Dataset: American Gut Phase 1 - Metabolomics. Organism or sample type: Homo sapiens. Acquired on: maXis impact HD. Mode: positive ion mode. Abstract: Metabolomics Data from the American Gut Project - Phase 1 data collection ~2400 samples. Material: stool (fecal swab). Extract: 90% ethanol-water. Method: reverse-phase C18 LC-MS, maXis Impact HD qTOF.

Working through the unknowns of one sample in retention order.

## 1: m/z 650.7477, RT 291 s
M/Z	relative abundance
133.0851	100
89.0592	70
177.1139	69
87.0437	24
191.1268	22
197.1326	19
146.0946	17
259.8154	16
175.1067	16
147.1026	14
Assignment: Fragments with one fitting formula: 89.0592 C4H9O2+, 87.0437 C4H7O2+. Possible markers: 89.0592 (polyethylene glycol unit).

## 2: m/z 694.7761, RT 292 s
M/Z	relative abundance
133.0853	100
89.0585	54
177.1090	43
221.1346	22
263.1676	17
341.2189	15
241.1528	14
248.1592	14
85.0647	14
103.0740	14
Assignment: Fragments with one fitting formula: 85.0647 C5H9O+.

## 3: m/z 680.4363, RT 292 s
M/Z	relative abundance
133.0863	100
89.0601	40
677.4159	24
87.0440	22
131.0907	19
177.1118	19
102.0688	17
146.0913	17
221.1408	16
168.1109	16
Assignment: Fragments with one fitting formula: 89.0601 C4H9O2+, 87.0440 C4H7O2+. Possible markers: 89.0601 (polyethylene glycol unit).

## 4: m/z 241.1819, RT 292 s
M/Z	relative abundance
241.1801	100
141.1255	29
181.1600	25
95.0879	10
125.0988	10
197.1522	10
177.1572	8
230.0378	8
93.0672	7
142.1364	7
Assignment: Mass differences fit C2H4O2 to 181.1600.

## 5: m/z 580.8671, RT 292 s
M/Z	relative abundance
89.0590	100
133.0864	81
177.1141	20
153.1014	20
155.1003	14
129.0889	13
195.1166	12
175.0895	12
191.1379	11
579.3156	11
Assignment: No confident match or formula.

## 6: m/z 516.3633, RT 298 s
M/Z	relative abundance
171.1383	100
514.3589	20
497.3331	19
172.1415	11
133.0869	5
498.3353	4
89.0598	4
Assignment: Candidate ion formulas, none certain: C26H50N3O7+ (score 0.10, explains 46%). Fragments with one fitting formula: 171.1383 C10H19O2+.

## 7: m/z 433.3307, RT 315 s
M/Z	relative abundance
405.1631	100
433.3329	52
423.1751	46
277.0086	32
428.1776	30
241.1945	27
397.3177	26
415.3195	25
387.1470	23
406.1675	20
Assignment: Composition C27H45O4+; not identified further. A better scan would help confirm this. Much of the strong signal is not assigned to this ion.

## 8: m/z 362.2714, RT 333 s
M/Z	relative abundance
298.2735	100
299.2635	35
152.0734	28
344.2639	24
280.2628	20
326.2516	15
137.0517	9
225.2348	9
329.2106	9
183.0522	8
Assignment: Candidate ion formulas, none certain: C19H40NO3S+ (score 0.13, explains 37%).

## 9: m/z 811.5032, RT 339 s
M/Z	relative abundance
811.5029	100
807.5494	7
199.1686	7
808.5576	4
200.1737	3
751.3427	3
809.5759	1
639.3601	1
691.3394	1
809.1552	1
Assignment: Tentative composition C38H76NaO16+. A better scan would help confirm this.

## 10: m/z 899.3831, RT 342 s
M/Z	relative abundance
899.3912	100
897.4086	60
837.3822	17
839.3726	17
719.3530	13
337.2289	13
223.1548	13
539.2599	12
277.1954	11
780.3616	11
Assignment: Unknown.

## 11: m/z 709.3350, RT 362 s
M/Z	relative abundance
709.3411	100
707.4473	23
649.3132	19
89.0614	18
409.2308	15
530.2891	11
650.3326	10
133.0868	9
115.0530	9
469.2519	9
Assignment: Mass differences fit C2H4O2 to 649.3132.

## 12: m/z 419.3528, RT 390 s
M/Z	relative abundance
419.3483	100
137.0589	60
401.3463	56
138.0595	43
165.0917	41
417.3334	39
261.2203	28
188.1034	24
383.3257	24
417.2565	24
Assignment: Tentative composition C27H47O3+.

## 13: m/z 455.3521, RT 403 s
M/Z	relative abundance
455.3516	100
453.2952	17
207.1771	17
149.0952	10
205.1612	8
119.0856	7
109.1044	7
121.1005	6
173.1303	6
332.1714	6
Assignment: Tentative composition C30H47O3+.

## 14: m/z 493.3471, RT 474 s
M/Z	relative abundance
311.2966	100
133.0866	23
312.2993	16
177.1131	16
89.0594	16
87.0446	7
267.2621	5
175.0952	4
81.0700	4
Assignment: Fragments with one fitting formula: 89.0594 C4H9O2+, 87.0446 C4H7O2+. Possible markers: 89.0594 (polyethylene glycol unit).

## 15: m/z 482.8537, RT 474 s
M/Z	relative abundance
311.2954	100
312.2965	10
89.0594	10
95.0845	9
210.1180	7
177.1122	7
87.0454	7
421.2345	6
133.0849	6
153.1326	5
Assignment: Fragments with one fitting formula: 89.0594 C4H9O2+.
